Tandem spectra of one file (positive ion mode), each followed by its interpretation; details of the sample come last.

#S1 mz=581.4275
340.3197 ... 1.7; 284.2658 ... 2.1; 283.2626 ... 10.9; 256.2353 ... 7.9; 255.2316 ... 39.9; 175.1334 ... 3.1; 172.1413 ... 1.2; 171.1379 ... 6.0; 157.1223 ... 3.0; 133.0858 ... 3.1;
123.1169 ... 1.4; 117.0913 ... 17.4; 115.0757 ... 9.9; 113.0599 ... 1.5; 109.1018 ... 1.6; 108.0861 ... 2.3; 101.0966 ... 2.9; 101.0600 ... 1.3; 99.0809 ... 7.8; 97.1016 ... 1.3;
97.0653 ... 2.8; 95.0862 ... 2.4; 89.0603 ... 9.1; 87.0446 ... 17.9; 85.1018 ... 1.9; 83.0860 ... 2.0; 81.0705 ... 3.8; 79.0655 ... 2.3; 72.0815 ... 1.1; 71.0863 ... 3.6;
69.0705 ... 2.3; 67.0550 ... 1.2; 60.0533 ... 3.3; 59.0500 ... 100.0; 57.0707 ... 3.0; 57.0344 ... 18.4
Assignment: Small ions: 117.0913 C6H13O2+, 115.0757 C6H11O2+, 99.0809 C6H11O+, 89.0603 C4H9O2+, 87.0446 C4H7O2+, 59.0500 C3H7O+. It comes off at 32.7 min.

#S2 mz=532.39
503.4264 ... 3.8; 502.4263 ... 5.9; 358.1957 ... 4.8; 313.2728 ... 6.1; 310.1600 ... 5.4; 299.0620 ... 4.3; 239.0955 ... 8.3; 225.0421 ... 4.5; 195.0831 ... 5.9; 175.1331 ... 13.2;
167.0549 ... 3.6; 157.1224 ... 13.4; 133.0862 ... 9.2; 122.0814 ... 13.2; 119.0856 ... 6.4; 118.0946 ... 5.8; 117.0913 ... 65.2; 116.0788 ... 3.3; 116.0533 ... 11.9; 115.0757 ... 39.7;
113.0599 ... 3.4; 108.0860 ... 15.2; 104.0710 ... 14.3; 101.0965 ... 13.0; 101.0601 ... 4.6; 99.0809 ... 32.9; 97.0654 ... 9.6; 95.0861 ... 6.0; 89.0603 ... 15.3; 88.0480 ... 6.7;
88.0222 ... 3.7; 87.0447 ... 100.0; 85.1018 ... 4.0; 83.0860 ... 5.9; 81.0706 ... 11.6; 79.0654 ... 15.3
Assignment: Small ions: 122.0814 C4H12NO3+, 119.0856 C9H11+, 117.0913 C6H13O2+, 115.0757 C6H11O2+, 104.0710 C4H10NO2+, 101.0965 C6H13O+, 99.0809 C6H11O+, 97.0654 C6H9O+, 95.0861 C7H11+, 89.0603 C4H9O2+, 87.0447 C4H7O2+, 83.0860 C6H11+, 81.0706 C6H9+. Often a marker: 89.0603 (polyethylene glycol unit); isomers are possible. It comes off at 32.8 min.

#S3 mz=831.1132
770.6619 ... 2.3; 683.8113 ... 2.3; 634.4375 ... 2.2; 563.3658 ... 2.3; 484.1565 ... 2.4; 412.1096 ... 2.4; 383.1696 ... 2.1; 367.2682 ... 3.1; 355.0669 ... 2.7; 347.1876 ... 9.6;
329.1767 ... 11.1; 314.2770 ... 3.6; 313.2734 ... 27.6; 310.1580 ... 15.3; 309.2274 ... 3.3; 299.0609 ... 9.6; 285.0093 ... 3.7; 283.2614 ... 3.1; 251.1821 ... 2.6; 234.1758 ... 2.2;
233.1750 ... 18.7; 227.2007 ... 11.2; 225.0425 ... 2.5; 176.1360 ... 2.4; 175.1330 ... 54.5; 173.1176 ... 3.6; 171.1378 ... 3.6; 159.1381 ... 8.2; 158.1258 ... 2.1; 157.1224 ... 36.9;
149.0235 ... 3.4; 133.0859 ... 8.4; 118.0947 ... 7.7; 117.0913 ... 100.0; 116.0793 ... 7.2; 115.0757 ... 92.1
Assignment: Small ions: 117.0913 C6H13O2+, 115.0757 C6H11O2+. It comes off at 32.8 min.

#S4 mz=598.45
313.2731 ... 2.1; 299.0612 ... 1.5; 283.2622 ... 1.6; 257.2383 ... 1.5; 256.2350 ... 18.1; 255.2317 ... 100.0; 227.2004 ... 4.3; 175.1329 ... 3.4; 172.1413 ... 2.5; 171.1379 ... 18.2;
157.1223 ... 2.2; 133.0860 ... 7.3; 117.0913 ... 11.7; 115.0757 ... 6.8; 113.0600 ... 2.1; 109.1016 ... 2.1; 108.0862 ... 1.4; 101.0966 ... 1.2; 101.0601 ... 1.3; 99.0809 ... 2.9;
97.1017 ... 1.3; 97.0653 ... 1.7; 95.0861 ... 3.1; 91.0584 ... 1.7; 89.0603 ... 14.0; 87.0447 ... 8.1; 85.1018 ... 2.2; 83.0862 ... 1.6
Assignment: Small ions: 117.0913 C6H13O2+, 115.0757 C6H11O2+, 89.0603 C4H9O2+, 87.0447 C4H7O2+. It comes off at 32.8 min.

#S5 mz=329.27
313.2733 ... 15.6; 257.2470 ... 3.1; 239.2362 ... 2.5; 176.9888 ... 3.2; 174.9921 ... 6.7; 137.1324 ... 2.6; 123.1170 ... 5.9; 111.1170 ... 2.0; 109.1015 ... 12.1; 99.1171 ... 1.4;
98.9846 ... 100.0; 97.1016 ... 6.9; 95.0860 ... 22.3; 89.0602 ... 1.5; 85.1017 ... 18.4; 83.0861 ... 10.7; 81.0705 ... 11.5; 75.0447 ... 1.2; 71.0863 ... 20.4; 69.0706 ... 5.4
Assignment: Small ions: 123.1170 C9H15+, 109.1015 C8H13+, 97.1016 C7H13+, 95.0860 C7H11+, 85.1017 C6H13+, 83.0861 C6H11+, 81.0705 C6H9+, 71.0863 C5H11+, 69.0706 C5H9+. It comes off at 32.8 min.

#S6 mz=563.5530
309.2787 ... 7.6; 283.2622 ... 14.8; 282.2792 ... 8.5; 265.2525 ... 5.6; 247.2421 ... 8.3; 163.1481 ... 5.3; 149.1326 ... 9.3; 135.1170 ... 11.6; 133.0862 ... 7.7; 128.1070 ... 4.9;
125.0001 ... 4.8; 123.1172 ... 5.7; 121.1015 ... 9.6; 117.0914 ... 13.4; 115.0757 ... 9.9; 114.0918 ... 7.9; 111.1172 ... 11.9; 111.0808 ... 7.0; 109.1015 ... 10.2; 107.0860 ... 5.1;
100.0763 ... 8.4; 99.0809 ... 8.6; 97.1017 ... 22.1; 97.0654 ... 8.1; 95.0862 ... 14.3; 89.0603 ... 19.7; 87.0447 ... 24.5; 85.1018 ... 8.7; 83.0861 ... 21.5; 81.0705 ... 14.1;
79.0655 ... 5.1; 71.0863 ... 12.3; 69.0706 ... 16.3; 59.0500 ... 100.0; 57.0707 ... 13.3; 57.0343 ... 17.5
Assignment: Small ions: 135.1170 C10H15+, 123.1172 C9H15+, 121.1015 C9H13+, 117.0914 C6H13O2+, 115.0757 C6H11O2+, 114.0918 C6H12NO+, 111.1172 C8H15+, 111.0808 C7H11O+, 109.1015 C8H13+, 107.0860 C8H11+, 100.0763 C5H10NO+, 99.0809 C6H11O+, 97.1017 C7H13+, 97.0654 C6H9O+, 95.0862 C7H11+, 89.0603 C4H9O2+, 87.0447 C4H7O2+, 85.1018 C6H13+, 83.0861 C6H11+, 81.0705 C6H9+, 71.0863 C5H11+, 69.0706 C5H9+, 59.0500 C3H7O+. Often a marker: 89.0603 (polyethylene glycol unit); isomers are possible. It comes off at 32.8 min.

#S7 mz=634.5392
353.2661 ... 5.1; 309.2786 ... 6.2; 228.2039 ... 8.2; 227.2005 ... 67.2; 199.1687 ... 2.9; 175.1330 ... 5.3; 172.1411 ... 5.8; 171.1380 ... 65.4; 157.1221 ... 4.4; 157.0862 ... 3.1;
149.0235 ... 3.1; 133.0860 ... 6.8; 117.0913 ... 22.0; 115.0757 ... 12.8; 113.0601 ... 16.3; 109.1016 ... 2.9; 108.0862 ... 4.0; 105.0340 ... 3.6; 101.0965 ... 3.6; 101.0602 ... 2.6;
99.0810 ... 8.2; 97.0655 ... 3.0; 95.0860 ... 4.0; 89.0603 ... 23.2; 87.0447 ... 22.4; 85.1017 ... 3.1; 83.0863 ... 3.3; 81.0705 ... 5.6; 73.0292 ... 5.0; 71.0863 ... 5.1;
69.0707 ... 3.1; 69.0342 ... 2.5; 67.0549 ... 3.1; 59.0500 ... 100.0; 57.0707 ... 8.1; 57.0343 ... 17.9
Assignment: Small ions: 117.0913 C6H13O2+, 115.0757 C6H11O2+, 113.0601 C6H9O2+, 99.0810 C6H11O+, 89.0603 C4H9O2+, 87.0447 C4H7O2+, 81.0705 C6H9+, 71.0863 C5H11+, 59.0500 C3H7O+. Often a marker: 89.0603 (polyethylene glycol unit); isomers are possible. It comes off at 32.8 min.

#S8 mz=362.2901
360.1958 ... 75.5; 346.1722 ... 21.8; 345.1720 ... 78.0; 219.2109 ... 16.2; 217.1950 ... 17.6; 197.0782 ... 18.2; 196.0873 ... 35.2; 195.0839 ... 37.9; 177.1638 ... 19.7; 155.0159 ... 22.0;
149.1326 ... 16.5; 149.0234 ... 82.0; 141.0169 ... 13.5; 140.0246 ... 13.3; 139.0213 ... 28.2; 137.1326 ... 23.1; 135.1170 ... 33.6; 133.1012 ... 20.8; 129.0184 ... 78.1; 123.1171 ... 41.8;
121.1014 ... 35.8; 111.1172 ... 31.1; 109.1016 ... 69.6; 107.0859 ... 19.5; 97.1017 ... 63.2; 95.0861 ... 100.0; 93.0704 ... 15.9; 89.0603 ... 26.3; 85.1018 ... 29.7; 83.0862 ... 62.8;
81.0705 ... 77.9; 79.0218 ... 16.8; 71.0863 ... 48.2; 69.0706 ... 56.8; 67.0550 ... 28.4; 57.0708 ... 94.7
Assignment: Small ions: 135.1170 C10H15+, 123.1171 C9H15+, 121.1014 C9H13+, 111.1172 C8H15+, 109.1016 C8H13+, 107.0859 C8H11+, 97.1017 C7H13+, 95.0861 C7H11+, 93.0704 C7H9+, 89.0603 C4H9O2+, 85.1018 C6H13+, 83.0862 C6H11+, 81.0705 C6H9+, 71.0863 C5H11+, 69.0706 C5H9+, 67.0550 C5H7+. Often a marker: 89.0603 (polyethylene glycol unit); isomers are possible. It comes off at 32.9 min.

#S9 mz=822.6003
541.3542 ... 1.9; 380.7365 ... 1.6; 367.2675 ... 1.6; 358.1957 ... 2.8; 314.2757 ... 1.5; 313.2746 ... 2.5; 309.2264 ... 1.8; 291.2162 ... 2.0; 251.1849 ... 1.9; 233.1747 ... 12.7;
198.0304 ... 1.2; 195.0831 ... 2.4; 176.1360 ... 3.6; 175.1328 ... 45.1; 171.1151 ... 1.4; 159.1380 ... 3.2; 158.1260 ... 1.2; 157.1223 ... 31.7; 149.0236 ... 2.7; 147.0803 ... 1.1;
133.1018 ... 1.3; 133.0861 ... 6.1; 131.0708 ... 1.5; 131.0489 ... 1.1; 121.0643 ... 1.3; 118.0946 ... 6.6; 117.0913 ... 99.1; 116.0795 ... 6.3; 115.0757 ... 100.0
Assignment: Small ions: 117.0913 C6H13O2+, 115.0757 C6H11O2+. It comes off at 32.9 min.

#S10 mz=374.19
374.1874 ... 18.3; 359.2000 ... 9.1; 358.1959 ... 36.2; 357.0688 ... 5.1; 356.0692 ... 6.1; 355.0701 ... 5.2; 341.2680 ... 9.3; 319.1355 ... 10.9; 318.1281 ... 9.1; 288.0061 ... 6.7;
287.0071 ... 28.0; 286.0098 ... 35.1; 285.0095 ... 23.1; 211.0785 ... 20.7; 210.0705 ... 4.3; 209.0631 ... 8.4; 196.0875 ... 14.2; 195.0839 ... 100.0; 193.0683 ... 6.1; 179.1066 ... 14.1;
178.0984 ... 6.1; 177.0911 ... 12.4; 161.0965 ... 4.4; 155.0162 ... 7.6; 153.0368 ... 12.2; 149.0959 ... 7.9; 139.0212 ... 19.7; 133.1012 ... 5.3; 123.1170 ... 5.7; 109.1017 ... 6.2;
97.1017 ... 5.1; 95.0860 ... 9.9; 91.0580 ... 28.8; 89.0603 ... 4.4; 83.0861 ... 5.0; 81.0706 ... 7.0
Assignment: Small ions: 123.1170 C9H15+, 109.1017 C8H13+, 97.1017 C7H13+, 95.0860 C7H11+, 81.0706 C6H9+. It comes off at 32.9 min.

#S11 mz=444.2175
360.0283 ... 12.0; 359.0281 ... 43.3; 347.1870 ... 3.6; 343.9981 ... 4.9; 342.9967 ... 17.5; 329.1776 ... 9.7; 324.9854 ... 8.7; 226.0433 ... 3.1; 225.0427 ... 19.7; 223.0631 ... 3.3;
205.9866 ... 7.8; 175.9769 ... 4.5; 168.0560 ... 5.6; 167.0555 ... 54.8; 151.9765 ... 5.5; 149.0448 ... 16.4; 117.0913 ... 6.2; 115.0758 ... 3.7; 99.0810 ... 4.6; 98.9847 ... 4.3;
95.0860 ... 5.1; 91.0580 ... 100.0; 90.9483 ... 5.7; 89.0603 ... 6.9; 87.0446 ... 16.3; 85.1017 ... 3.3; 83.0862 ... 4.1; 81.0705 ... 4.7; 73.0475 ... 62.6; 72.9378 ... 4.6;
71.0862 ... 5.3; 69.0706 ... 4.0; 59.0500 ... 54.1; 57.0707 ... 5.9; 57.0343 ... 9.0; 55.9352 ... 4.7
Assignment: Small ions: 117.0913 C6H13O2+, 95.0860 C7H11+, 89.0603 C4H9O2+, 87.0446 C4H7O2+, 71.0862 C5H11+, 59.0500 C3H7O+, 57.0707 C4H9+, 57.0343 C3H5O+. It comes off at 32.9 min.

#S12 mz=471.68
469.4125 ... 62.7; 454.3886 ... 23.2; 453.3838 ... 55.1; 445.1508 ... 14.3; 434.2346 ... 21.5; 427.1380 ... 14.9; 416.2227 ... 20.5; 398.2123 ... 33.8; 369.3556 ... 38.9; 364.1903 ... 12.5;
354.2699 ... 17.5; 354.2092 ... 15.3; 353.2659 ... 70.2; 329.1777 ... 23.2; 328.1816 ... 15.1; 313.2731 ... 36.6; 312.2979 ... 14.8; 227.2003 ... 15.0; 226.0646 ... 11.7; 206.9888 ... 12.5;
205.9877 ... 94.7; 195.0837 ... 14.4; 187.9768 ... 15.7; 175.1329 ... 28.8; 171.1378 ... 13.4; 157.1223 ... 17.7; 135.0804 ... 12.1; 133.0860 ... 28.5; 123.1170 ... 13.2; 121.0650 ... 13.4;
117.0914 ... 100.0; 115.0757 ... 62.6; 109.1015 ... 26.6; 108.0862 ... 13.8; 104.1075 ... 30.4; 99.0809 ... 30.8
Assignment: Small ions: 123.1170 C9H15+, 121.0650 C8H9O+, 117.0914 C6H13O2+, 115.0757 C6H11O2+, 109.1015 C8H13+, 104.1075 C5H14NO+, 99.0809 C6H11O+. Often a marker: 104.1075 (choline); isomers are possible. It comes off at 32.9 min.

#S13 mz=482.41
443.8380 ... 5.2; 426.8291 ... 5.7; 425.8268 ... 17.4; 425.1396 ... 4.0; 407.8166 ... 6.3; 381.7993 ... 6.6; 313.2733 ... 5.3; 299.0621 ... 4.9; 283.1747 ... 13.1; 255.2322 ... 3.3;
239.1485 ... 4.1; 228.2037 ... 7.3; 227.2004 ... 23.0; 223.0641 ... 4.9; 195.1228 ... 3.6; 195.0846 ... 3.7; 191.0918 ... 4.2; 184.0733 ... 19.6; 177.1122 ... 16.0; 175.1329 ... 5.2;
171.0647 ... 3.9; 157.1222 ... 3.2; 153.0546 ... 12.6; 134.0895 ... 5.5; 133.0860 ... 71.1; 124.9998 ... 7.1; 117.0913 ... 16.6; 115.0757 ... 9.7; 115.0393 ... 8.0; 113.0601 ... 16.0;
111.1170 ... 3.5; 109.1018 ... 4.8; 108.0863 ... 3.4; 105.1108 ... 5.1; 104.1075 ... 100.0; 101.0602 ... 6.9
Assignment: Small ions: 117.0913 C6H13O2+, 115.0757 C6H11O2+, 115.0393 C5H7O3+, 113.0601 C6H9O2+, 104.1075 C5H14NO+, 101.0602 C5H9O2+. Often a marker: 104.1075 (choline); isomers are possible. It comes off at 32.9 min.

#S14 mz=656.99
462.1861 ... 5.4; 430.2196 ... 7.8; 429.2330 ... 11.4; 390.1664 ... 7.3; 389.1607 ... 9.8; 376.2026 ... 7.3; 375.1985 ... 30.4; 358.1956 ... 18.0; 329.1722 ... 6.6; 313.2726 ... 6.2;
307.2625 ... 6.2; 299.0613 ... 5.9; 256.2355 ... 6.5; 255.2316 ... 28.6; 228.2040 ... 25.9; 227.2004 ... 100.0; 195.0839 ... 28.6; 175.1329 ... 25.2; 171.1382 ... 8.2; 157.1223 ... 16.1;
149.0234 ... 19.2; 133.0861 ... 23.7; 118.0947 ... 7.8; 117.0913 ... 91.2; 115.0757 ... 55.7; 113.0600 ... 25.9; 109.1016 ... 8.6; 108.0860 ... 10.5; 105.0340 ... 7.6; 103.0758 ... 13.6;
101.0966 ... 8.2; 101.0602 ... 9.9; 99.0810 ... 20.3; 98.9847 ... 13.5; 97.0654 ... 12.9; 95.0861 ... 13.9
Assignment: Small ions: 117.0913 C6H13O2+, 115.0757 C6H11O2+, 113.0600 C6H9O2+, 109.1016 C8H13+, 103.0758 C5H11O2+, 101.0966 C6H13O+, 101.0602 C5H9O2+, 99.0810 C6H11O+, 97.0654 C6H9O+, 95.0861 C7H11+. It comes off at 32.9 min.

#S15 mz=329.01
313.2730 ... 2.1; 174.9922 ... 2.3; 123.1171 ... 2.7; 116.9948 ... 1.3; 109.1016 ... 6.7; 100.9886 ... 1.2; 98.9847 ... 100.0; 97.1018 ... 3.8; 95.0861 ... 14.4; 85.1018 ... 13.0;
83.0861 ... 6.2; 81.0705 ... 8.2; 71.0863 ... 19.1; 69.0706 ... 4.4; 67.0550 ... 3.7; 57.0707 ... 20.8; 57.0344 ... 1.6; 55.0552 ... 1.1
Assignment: Small ions: 109.1016 C8H13+, 95.0861 C7H11+, 85.1018 C6H13+, 83.0861 C6H11+, 81.0705 C6H9+, 71.0863 C5H11+. It comes off at 32.9 min.

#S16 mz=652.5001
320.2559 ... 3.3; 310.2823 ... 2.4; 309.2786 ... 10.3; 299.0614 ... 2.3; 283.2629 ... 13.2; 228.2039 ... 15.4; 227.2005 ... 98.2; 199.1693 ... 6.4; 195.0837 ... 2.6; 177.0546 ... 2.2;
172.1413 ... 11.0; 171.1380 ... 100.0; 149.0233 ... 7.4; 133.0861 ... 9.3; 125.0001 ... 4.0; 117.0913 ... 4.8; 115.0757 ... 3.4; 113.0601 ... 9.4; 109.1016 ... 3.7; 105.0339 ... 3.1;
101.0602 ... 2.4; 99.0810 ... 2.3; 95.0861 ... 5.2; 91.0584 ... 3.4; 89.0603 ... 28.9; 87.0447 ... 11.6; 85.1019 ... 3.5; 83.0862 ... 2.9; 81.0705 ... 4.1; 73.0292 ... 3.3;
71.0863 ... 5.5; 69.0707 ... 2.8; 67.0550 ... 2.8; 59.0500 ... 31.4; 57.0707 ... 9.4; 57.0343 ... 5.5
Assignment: Small ions: 113.0601 C6H9O2+, 95.0861 C7H11+, 89.0603 C4H9O2+, 87.0447 C4H7O2+, 71.0863 C5H11+, 59.0500 C3H7O+, 57.0343 C3H5O+. Often a marker: 89.0603 (polyethylene glycol unit); isomers are possible. It comes off at 32.9 min.

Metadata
Sample origin: Theonella swinhoei
Acquired on: Q Exactive
Strain: yellow chemotype
Material: whole sponge
Data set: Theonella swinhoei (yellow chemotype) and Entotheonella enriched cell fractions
